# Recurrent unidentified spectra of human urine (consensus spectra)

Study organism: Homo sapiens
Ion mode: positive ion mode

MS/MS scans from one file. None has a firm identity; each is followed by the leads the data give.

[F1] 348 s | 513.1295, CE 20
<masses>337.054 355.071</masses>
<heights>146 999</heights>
Reads as siloxane background ion. (p = 0.95)

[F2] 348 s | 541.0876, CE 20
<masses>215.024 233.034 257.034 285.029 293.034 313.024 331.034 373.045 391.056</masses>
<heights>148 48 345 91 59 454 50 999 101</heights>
Tentative formulas, best first: C19H27O14P2+ (score 0.34, explains 76%).

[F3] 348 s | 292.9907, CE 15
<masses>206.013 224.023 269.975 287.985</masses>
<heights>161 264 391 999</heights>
Reads as inorganic or metal-containing ion. (p = 0.80)

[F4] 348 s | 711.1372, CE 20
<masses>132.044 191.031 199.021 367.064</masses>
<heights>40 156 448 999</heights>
Best ion formula, uncertain: C28H32NaO20+. (p = 0.79).
Annotated peaks: m/z 367.064 C14H16NaO10+; m/z 199.021 C6H8NaO6+; m/z 191.031 C8H8NaO4+

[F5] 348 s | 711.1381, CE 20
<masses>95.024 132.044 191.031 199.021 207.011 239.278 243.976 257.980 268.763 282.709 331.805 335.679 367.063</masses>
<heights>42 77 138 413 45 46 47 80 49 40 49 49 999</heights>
Best ion formula, uncertain: C28H32NaO20+. (p = 0.79).
Annotated peaks: m/z 367.063 C14H16NaO10+; m/z 207.011 C4H8NaO8+; m/z 199.021 C6H8NaO6+; m/z 191.031 C8H8NaO4+

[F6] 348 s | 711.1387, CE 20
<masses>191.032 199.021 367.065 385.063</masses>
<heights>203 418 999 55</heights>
Best ion formula, uncertain: C28H32NaO20+. (p = 0.79).
Annotated peaks: m/z 367.065 C14H16NaO10+; m/z 199.021 C6H8NaO6+; m/z 191.032 C8H8NaO4+

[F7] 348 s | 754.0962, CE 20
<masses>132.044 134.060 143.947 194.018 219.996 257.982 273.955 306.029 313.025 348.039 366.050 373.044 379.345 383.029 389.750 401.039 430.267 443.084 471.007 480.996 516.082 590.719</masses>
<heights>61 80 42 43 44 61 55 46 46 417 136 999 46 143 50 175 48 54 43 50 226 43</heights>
Low-mass fragments fit 134.060 C8H8NO+, 132.044 C8H6NO+.

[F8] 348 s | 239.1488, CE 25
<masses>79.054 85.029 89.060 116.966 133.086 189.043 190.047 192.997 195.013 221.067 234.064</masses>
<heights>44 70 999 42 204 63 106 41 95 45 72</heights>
Best ion formula, uncertain: C10H23O6+. (p = 0.67).
Annotated peaks: m/z 133.086 C6H13O3+; m/z 89.060 C4H9O2+; m/z 85.029 C4H5O2+; m/z 79.054 C6H7+
Ranked candidates for C10H22O6 [M+H]+: pentaethylene glycol, OCCOCCOCCOCCOCCO (43%); something else (57%)

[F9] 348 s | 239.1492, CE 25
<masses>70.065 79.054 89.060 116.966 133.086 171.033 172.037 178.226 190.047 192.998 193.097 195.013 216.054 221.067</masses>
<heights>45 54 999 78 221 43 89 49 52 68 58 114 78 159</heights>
[M+H]+ of C10H22O6; a weak lead is pentaethylene glycol, OCCOCCOCCOCCOCCO or something close to it. (p = 0.70).
Annotated peaks: m/z 133.086 C6H13O3+; m/z 89.060 C4H9O2+; m/z 79.054 C6H7+
Ranked candidates for C10H22O6 [M+H]+: pentaethylene glycol, OCCOCCOCCOCCOCCO (43%); something else (57%)

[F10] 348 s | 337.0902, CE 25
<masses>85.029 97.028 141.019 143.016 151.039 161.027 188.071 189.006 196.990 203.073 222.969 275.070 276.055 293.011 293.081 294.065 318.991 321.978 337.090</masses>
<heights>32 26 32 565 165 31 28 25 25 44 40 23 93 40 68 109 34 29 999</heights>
Composition C14H18NaO8+; not identified further. This scan alone may not settle the call.

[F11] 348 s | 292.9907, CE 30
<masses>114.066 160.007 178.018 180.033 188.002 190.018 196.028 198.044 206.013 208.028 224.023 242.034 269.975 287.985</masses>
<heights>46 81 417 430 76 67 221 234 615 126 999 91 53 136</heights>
Probably not a sample metabolite as such: calcium adduct ion, CaC10H9N2O4S+. (p = 0.65)

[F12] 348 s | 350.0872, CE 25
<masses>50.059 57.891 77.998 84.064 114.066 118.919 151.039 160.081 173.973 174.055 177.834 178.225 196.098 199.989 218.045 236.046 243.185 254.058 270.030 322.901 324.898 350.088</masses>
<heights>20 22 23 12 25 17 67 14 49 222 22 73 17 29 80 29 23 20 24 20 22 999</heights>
Losses from the precursor: C5H8O4 to 218.045, C6H8O6 to 174.055. Low-mass fragments fit 114.066 C4H8N3O+.

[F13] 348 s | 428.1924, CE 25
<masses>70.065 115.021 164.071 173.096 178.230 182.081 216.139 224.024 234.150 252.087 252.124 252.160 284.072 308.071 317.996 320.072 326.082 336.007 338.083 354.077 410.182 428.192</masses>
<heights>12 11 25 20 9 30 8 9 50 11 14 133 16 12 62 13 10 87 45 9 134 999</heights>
Best ion formula, uncertain: C20H30NO9+. (p = 0.59).
Annotated peaks: m/z 428.192 C20H30NO9+ (precursor); m/z 410.182 C20H28NO8+; m/z 252.160 C14H22NO3+; m/z 252.124 C13H18NO4+; m/z 252.087 C12H14NO5+; m/z 234.150 C14H20NO2+; m/z 216.139 C14H18NO+; m/z 182.081 C9H12NO3+; m/z 173.096 C12H13O+; m/z 164.071 C9H10NO2+; m/z 70.065 C4H8N+

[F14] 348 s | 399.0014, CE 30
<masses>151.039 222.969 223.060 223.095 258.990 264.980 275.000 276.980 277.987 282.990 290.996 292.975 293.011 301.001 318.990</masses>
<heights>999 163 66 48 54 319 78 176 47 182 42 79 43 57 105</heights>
Probably not a sample metabolite as such: calcium adduct ion, CaC11H16O11Cl+. (p = 0.59)

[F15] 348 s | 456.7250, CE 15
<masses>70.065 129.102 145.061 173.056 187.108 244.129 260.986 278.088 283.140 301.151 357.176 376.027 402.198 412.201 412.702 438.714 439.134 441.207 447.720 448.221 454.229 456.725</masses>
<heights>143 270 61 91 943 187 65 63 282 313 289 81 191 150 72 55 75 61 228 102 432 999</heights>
Low-mass fragments fit 173.056 C6H9N2O4+, 145.061 C5H9N2O3+, 129.102 C6H13N2O+, 70.065 C4H8N+.
